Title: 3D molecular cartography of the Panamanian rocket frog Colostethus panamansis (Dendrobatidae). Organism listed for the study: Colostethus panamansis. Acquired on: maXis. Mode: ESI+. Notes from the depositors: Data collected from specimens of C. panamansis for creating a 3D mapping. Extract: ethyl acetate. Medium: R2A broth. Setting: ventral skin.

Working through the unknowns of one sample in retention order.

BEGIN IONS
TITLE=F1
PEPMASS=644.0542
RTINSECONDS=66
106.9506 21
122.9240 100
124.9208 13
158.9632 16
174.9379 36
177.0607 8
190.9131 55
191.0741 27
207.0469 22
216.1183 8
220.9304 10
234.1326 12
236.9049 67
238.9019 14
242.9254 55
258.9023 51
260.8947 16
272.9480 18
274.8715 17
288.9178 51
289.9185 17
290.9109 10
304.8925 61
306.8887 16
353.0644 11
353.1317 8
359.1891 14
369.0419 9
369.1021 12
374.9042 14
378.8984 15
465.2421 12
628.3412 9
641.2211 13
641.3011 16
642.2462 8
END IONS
Likely inorganic or metal-containing ion. (p = 0.80)

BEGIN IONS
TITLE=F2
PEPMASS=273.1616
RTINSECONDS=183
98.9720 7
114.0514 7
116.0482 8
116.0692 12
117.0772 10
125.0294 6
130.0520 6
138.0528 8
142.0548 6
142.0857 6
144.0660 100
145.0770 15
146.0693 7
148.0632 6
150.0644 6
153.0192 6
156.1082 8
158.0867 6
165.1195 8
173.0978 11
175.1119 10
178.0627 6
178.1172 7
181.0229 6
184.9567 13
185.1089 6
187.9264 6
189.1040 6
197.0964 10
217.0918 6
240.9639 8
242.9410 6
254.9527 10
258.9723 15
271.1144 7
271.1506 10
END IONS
Fragments with one fitting formula: 116.0692 C5H10NO2+.

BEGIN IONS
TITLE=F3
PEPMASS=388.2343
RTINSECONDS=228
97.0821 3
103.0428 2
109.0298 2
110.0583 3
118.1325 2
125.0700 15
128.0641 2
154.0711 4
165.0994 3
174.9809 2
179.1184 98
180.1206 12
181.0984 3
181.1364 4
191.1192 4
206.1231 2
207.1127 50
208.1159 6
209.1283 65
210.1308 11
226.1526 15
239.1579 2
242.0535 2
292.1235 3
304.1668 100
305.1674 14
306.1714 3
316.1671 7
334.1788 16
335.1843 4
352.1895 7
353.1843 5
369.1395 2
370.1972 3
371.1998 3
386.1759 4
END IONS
Likely metal adduct ion. (p = 0.59)

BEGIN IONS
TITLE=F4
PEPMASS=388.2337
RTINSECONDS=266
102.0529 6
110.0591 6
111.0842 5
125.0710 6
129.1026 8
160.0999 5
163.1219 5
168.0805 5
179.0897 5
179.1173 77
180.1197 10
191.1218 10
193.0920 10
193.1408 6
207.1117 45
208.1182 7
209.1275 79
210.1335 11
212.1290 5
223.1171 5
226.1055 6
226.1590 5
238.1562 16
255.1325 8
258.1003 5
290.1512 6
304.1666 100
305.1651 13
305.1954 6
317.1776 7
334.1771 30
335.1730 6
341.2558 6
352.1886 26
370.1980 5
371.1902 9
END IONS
Likely metal adduct ion. (p = 0.59)

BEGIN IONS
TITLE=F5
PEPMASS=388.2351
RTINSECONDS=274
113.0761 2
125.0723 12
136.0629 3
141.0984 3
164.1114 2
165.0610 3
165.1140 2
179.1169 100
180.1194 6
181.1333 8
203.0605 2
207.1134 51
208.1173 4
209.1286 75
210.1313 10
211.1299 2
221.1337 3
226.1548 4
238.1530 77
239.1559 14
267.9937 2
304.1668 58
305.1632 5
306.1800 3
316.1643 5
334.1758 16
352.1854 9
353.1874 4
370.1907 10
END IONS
Likely metal adduct ion. (p = 0.59)

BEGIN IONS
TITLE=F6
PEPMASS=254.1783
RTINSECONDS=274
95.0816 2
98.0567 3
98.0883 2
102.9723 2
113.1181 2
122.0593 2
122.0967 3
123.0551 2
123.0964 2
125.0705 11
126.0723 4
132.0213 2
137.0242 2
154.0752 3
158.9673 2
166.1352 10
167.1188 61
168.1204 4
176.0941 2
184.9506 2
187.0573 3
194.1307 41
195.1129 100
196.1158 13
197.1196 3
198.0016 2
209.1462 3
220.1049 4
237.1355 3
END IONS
Tentative composition C14H24NO3+. The call may need more than this one scan. Some main peaks are unassigned, so the spectrum may be mixed.

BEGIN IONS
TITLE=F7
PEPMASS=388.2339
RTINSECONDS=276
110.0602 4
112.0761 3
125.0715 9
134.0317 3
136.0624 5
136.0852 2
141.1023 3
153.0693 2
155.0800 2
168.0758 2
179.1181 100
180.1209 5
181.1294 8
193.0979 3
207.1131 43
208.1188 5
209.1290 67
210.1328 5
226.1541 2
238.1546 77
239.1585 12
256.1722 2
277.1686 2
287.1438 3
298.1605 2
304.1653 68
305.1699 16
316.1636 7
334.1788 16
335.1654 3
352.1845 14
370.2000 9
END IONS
Likely metal adduct ion. (p = 0.59)

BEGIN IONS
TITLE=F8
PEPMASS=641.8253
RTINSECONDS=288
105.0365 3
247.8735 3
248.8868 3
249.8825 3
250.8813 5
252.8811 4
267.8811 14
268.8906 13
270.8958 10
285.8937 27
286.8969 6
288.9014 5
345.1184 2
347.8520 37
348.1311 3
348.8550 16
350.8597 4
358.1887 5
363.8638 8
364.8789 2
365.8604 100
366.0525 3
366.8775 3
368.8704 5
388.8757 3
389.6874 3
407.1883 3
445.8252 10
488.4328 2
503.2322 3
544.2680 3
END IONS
Likely inorganic or metal-containing ion. (p = 0.80)

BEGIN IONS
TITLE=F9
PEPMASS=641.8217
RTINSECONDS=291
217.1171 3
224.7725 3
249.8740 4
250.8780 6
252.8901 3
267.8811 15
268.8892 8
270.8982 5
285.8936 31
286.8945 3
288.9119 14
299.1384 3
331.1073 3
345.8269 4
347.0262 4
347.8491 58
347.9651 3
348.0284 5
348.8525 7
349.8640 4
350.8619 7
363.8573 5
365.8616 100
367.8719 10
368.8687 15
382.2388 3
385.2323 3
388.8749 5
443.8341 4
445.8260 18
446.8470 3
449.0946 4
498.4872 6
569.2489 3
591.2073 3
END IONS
Likely inorganic or metal-containing ion. (p = 0.80)

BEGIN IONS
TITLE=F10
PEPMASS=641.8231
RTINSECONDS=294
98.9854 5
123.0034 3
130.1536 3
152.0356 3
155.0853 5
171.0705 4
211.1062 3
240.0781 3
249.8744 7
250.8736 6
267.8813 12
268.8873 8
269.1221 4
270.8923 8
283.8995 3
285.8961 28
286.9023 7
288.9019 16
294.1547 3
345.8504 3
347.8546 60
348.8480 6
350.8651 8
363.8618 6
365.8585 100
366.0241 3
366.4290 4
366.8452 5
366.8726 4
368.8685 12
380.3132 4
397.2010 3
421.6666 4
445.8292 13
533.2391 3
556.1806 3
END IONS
Likely inorganic or metal-containing ion. (p = 0.80)

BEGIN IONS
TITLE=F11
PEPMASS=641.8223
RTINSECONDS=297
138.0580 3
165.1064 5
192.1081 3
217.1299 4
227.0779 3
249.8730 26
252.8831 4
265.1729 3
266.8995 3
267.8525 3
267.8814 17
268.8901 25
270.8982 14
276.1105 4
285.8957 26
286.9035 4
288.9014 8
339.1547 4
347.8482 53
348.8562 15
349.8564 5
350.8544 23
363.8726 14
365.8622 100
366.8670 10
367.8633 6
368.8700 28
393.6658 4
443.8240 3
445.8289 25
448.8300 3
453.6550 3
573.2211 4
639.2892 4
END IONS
Likely inorganic or metal-containing ion. (p = 0.80)

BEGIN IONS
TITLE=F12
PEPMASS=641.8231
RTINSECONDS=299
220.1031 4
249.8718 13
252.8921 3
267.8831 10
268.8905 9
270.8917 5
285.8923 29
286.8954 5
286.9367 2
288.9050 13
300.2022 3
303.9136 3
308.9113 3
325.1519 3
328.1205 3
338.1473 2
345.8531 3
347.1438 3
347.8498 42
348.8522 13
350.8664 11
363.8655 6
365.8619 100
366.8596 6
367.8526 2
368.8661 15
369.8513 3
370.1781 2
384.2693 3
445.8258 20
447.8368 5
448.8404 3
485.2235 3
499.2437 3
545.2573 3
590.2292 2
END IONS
Likely inorganic or metal-containing ion. (p = 0.80)

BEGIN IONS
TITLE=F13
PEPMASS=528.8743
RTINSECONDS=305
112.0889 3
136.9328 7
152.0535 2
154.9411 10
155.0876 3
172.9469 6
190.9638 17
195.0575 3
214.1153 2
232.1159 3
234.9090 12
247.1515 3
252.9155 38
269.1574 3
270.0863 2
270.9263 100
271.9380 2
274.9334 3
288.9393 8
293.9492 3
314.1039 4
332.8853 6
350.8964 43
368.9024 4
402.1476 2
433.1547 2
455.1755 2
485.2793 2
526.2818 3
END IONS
Likely inorganic or metal-containing ion. (p = 0.80)

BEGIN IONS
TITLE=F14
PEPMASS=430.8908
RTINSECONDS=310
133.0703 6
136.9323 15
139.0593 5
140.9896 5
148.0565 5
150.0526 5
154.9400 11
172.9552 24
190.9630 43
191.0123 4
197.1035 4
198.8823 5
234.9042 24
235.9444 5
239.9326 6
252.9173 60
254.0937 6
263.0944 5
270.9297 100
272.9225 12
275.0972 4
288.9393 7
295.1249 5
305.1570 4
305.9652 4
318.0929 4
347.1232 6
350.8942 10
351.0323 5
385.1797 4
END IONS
Likely inorganic or metal-containing ion. (p = 0.80)

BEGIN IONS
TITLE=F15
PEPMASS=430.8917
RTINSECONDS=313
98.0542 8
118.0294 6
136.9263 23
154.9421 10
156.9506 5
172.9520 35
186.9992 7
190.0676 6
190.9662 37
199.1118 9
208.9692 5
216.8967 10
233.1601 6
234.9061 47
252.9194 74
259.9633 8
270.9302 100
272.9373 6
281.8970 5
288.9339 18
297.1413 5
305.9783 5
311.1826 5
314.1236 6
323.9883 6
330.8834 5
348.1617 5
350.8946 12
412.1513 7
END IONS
Likely inorganic or metal-containing ion. (p = 0.80)

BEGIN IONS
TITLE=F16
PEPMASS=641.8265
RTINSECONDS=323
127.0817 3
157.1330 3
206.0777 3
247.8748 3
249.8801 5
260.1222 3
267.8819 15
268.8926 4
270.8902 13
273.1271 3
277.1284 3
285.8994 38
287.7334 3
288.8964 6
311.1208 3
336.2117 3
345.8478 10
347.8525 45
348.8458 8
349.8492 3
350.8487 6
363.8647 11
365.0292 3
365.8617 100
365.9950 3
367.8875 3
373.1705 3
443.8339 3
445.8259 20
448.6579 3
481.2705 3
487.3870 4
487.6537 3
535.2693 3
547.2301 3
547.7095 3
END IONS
Likely inorganic or metal-containing ion. (p = 0.80)
